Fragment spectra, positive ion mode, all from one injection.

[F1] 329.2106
| 329.2110 | 840 | (C21H29O3+ precursor)
| 311.2000 | 444 | (C21H27O2+ (H2O lost))
| 288.1674 | 132 |
| 287.2000 | 277 | (C19H27O2+ (C2H2O lost))
| 287.1634 | 489 | (C18H23O3+ (C3H6 lost))
| 286.1553 | 344 |
| 273.1488 | 84 | (C17H21O3+ (C4H8 lost))
| 272.1721 | 140 |
| 271.1685 | 726 | (C18H23O2+ (C3H6O lost))
| 259.1692 | 153 | (C17H23O2+ (C4H6O lost))
| 231.1366 | 295 |
| 217.1223 | 234 | (C14H17O2+)
| 213.0918 | 74 | (C14H13O2+)
| 209.1174 | 149 | (C12H17O3+)
| 207.1009 | 131 | (C12H15O3+)
| 193.1223 | 289 | (C12H17O2+)
| 149.0960 | 154 | (C10H13O+)
| 131.0856 | 175 | (C10H11+)
| 125.0962 | 179 | (C8H13O+)
| 121.1012 | 140 | (C9H13+)
| 107.0859 | 434 | (C8H11+)
| 103.0393 | 81 | (C4H7O3+)
| 100.1126 | 316 |
| 98.9845 | 1000 |
| 95.0859 | 166 | (C7H11+)
| 93.0703 | 152 | (C7H9+)
| 81.0705 | 135 | (C6H9+)
| 58.0660 | 871 |
Assignment: Ion C21H29O3+, likely [M+H]+ of C21H28O3; structure open. Elutes at 162 s.
Structure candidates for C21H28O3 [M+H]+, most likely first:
  CCCCCc1cc(O)c2c(c1)OC(C)(C)C1=C2C(=O)C(C)CC1, p=0.08
  CCCCCc1cc(O)c2c(c1)OC(C)(C)C1=C2CC(C)CC1=O, p=0.08
  other, p=0.84

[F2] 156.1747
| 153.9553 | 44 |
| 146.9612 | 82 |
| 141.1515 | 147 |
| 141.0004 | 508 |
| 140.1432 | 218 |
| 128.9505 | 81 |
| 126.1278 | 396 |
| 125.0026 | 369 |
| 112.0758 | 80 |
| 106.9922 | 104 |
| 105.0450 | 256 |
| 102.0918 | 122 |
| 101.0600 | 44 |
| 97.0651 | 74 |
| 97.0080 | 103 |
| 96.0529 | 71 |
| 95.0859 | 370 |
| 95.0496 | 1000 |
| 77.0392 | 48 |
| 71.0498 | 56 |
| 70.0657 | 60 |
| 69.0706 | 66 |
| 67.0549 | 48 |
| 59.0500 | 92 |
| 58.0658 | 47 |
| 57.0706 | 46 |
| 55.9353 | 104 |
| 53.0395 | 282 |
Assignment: Tentative composition C10H22N+. Much of the strong signal is not assigned to this ion. Elutes at 163 s.

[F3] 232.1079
| 232.1082 | 305 | (C12H14N3O2+ precursor)
| 215.1005 | 105 |
| 214.0974 | 644 | (C12H12N3O+ (H2O lost))
| 205.1161 | 80 |
| 204.1131 | 468 | (C11H14N3O+ (CO lost))
| 187.0866 | 113 | (C11H11N2O+ (CH3NO lost))
| 159.0916 | 133 | (C10H11N2+ (C2H3NO2 lost))
| 111.0558 | 69 | (C5H7N2O+)
| 105.0531 | 34 |
| 104.0497 | 494 | (C7H6N+)
| 94.0655 | 102 | (C6H8N+)
| 85.0765 | 132 | (C4H9N2+)
| 83.0610 | 1000 | (C4H7N2+)
| 56.0504 | 851 | (C3H6N+)
Assignment: Likely 4-Formylaminoantipyrine, Cc1c(NC=O)c(=O)n(-c2ccccc2)n1C (C12H13N3O2, [M+H]+). Elutes at 162 s.
Structure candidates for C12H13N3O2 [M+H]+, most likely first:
  4-Formylaminoantipyrine, Cc1c(NC=O)c(=O)n(-c2ccccc2)n1C, p=0.83
  other, p=0.17

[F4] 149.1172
| 121.0286 | 342 |
| 93.0338 | 40 |
| 73.0655 | 721 | (C4H9O+ (C3H8O2 lost))
| 65.0393 | 37 |
| 59.0500 | 1000 | (C3H7O+ (C4H10O2 lost))
| 57.0342 | 39 |
Assignment: Ion C7H17O3+, likely [M+H]+ of C7H16O3; structure open. Class: Organooxygen compounds. This scan alone may not settle the call. Elutes at 161 s.

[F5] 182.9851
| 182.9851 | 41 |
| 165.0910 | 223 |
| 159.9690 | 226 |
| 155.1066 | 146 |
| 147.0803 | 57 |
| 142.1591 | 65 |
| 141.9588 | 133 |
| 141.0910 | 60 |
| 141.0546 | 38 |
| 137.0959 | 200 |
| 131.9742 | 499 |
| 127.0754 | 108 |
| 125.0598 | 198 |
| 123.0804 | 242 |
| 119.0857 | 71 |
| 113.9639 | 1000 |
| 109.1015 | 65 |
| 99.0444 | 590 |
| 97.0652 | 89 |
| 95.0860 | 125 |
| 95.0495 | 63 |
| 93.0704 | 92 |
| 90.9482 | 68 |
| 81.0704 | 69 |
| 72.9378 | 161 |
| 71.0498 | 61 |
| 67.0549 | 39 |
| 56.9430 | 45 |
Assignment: Probably not a sample metabolite as such: iron adduct ion, FeC5H7N2O2+. Elutes at 164 s.

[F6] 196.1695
| 196.1694 | 1000 | (C12H22NO+ precursor)
| 178.0861 | 28 |
| 137.0957 | 5 | (C9H13O+ (C3H9N lost))
| 95.0858 | 12 | (C7H11+)
| 84.0448 | 14 | (C4H6NO+)
| 81.0704 | 6 | (C6H9+)
Assignment: Tentative composition C12H22NO+. Elutes at 163 s.

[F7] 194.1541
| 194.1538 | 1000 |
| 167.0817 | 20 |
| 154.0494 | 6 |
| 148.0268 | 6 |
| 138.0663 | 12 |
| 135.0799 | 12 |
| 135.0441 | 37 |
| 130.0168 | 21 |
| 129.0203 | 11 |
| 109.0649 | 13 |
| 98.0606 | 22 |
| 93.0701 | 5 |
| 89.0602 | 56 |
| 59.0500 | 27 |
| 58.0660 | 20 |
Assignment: Tentative composition C12H20NO+. The call may need more than this one scan. Elutes at 164 s.

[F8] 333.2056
| 315.2308 | 66 |
| 315.1948 | 62 | (C20H27O3+ (H2O lost))
| 276.1670 | 173 |
| 275.1638 | 1000 | (C17H23O3+ (C3H6O lost))
| 264.1671 | 31 |
| 263.1637 | 241 | (C16H23O3+ (C4H6O lost))
| 257.1539 | 83 | (C17H21O2+ (C3H8O2 lost))
| 233.1539 | 39 |
| 225.1112 | 67 | (C12H17O4+)
| 208.1047 | 95 |
| 207.1013 | 837 | (C12H15O3+)
| 193.1229 | 65 | (C12H17O2+)
| 166.0861 | 38 |
| 154.0945 | 35 |
| 153.0909 | 416 | (C9H13O2+)
| 125.0962 | 198 | (C8H13O+)
| 109.1013 | 69 | (C8H13+)
| 107.0858 | 235 | (C8H11+)
| 100.1124 | 34 |
| 71.0499 | 41 | (C4H7O+)
Assignment: [M+H]+ of C20H28O4; a weak lead is Cannabichromanon, CCCCCc1cc(O)c2c(c1)OC(C)(C)C(CCC(C)=O)C2=O or something close to it. Elutes at 166 s.
Structure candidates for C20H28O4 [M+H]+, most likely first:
  Cannabichromanon, CCCCCc1cc(O)c2c(c1)OC(C)(C)C(CCC(C)=O)C2=O, p=0.47
  other, p=0.53

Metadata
Organism listed for the study: Water
Study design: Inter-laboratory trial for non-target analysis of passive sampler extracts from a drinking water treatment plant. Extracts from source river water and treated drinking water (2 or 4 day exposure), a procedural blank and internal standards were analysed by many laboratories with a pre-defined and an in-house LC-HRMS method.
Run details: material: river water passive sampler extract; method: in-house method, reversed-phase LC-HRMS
Keywords: Network
Repository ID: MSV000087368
